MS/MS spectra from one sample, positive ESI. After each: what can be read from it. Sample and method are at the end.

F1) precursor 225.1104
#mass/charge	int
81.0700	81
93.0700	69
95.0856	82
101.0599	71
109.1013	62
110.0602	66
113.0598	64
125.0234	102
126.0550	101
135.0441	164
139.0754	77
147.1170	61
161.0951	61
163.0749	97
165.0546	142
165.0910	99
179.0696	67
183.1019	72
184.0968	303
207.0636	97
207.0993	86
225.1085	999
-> C10H18NaO4+; most likely C10H18O4 as [M+Na]+. No structure assigned. Retention time: 114 s.

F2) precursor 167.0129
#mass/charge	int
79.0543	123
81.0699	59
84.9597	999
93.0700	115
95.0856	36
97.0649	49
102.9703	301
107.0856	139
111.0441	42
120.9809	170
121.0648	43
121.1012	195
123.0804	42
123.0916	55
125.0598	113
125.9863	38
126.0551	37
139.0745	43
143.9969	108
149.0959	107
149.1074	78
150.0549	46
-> Reads as calcium adduct ion (CaC5H7N2O2+). This scan alone may not settle the call. (p = 0.87). Retention time: 115 s.

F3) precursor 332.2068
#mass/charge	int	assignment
57.0702	163	C4H9+
71.0856	128	C5H11+
95.0856	142	C7H11+
109.1013	155	C8H13+
113.0598	175	C6H9O2+
135.1172	100	C10H15+
136.0623	69
149.0598	999	C9H9O2+
151.0741	59
153.0882	64
165.0892	64
173.1294	115
181.0497	128	C9H9O4+
186.1125	60	C9H16NO3+
255.0178	146
268.0480	171
268.9933	218
270.9906	139
286.0606	199
291.0635	239
304.0712	58
308.9011	64
-> Tentative composition C16H30NO6+. This scan alone may not settle the call. (p = 0.81). Retention time: 115 s.

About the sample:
Source: Alternaria
MS platform: Q Exactive
Method: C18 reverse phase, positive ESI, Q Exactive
Time: 3 weeks
Material: fungal culture extract
Extract: ethyl acetate
Project: Chemical and Genetic Fungal Diversity
Tags: LCMS, ALTERNARIA
Repository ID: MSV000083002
